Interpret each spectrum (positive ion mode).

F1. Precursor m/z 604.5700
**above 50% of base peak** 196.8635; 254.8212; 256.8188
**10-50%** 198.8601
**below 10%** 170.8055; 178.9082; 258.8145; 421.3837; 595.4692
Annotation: Reads as inorganic or metal-containing ion. Confidence 0.80. Retention time: 2.6 min.

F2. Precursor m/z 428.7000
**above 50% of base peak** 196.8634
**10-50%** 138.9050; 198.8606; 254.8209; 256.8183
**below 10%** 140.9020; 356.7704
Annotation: Reads as inorganic or metal-containing ion. Confidence 0.65. Retention time: 2.6 min.

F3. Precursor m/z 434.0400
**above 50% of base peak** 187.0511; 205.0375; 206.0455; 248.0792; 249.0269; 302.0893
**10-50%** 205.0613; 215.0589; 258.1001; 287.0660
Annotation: No confident match or formula. Retention time: 2.7 min.

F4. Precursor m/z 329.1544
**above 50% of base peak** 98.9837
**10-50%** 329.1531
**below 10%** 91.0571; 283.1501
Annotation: Ranked ion formulas (unconfirmed): C14H26NaO7+ 0.37. Retention time: 2.7 min.

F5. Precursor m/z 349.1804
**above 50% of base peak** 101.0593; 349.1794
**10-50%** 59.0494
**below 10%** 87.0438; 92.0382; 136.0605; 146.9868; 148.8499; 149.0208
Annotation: Small ions: 101.0593 C5H9O2+, 87.0438 C4H7O2+, 59.0494 C3H7O+. Retention time: 2.7 min.

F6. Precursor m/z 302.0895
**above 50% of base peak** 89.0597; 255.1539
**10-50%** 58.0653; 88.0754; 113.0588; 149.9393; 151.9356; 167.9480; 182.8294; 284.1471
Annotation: Small ions: 113.0588 C6H9O2+, 89.0597 C4H9O2+, 88.0754 C4H10NO+, 58.0653 C3H8N+. Possible markers: 89.0597 (polyethylene glycol unit). Retention time: 2.9 min.

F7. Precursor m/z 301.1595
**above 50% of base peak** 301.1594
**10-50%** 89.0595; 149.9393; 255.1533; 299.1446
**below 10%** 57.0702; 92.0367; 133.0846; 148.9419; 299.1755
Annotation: Small ions: 89.0595 C4H9O2+, 57.0702 C4H9+. Possible markers: 89.0595 (polyethylene glycol unit). Retention time: 2.9 min.

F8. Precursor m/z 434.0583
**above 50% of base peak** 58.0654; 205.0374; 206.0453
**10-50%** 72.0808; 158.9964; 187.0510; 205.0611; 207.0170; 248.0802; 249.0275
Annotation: Ranked ion formulas (unconfirmed): C18H18ClNNaO8+ 0.15. Small ions: 72.0808 C4H10N+, 58.0654 C3H8N+. Retention time: 3.0 min.

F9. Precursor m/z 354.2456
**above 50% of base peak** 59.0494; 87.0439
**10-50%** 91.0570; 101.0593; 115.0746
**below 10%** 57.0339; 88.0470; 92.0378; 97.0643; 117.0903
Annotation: Best ion formula, uncertain: C16H36NO7+. Confidence 0.83. Retention time: 3.1 min.
Peak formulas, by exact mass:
  m/z 117.0903 C6H13O2+
  m/z 115.0746 C6H11O2+
  m/z 101.0593 C5H9O2+
  m/z 97.0643 C6H9O+
  m/z 87.0439 C4H7O2+
  m/z 59.0494 C3H7O+
  m/z 57.0339 C3H5O+

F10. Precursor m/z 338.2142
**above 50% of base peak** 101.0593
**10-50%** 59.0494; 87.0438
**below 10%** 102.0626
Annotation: Best ion formula, uncertain: C15H32NO7+. Confidence 0.63. Retention time: 3.1 min.
Structure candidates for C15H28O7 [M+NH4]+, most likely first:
  2-[2-[2-(2-acetyloxypropoxy)propoxy]propoxy]ethyl acetate, CC(=O)OCCOCC(C)OCC(C)OCC(C)OC(C)=O (0.15)
  other (0.85)
Peak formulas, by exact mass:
  m/z 101.0593 C5H9O2+
  m/z 87.0438 C4H7O2+
  m/z 59.0494 C3H7O+

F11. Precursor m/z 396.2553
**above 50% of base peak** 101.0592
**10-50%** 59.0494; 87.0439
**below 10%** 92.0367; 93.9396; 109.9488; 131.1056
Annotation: Ranked ion formulas (unconfirmed): C18H38NO8+ 0.66. The first would be C18H34O8 as [M+NH4]+. Under C18H38NO8+: main product ions: 131.1056 C7H15O2+, 101.0592 C5H9O2+, 87.0439 C4H7O2+, 59.0494 C3H7O+. Retention time: 3.1 min.

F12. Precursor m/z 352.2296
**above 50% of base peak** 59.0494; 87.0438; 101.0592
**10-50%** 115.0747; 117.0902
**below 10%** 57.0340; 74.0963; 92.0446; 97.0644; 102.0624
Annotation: Ranked ion formulas (unconfirmed): C16H34NO7+ 0.88. The first would be C16H30O7 as [M+NH4]+. Under C16H34NO7+: fragment formulas: 117.0902 C6H13O2+, 115.0747 C6H11O2+, 101.0592 C5H9O2+, 97.0644 C6H9O+, 87.0438 C4H7O2+, 59.0494 C3H7O+, 57.0340 C3H5O+. Retention time: 3.3 min.

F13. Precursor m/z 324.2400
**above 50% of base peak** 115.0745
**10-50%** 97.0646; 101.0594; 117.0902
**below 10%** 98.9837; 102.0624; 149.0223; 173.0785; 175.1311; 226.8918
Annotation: Small ions: 117.0902 C6H13O2+, 115.0745 C6H11O2+, 101.0594 C5H9O2+, 97.0646 C6H9O+. Retention time: 3.3 min.

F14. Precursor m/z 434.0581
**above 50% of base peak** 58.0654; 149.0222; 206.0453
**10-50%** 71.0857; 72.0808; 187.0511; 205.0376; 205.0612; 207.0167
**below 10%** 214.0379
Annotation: Ranked ion formulas (unconfirmed): C18H18ClNNaO8+ 0.33. Small ions: 72.0808 C4H10N+, 71.0857 C5H11+, 58.0654 C3H8N+. Retention time: 3.4 min.

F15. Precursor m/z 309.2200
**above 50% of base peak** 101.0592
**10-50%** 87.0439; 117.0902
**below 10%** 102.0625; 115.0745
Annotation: Small ions: 117.0902 C6H13O2+, 101.0592 C5H9O2+, 87.0439 C4H7O2+. Retention time: 3.4 min.

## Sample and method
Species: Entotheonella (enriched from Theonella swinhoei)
MS platform: Q Exactive
Study design: Extracts of the marine sponge Theonella swinhoei (yellow chemotype) were compared with extracts of Entotheonella-enriched cell fractions obtained by differential centrifugation. The aim was to show which sponge natural products are associated with the Entotheonella symbiont.
Project: Theonella swinhoei (yellow chemotype) and Entotheonella enriched cell fractions
